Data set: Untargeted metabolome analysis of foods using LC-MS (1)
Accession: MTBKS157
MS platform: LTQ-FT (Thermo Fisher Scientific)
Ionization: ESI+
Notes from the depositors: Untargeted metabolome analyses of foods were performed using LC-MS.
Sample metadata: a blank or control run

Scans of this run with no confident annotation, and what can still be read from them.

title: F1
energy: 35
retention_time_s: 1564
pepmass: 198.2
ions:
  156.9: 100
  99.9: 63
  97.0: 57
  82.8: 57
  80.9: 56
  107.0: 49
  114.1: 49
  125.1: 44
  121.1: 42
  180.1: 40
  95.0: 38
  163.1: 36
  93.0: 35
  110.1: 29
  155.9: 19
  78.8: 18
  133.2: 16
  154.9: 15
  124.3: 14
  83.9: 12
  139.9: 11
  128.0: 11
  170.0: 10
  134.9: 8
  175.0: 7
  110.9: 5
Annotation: Best ion formula, uncertain: C12H24NO+. The call may need more than this one scan.

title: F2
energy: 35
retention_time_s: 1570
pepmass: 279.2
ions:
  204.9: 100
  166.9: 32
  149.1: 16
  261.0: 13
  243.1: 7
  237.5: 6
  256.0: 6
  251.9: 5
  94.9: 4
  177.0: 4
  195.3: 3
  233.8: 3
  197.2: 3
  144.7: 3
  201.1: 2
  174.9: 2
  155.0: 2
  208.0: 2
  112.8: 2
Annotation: Best ion formula, uncertain: C16H23O4+. The call may need more than this one scan.

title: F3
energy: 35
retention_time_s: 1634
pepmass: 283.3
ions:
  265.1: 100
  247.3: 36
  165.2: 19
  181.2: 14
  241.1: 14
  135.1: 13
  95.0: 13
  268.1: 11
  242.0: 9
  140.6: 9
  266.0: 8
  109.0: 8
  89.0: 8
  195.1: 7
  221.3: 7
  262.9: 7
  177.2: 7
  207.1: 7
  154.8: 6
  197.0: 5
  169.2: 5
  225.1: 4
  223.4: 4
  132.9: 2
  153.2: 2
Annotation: Best ion formula, uncertain: C18H35O2+. The call may need more than this one scan.
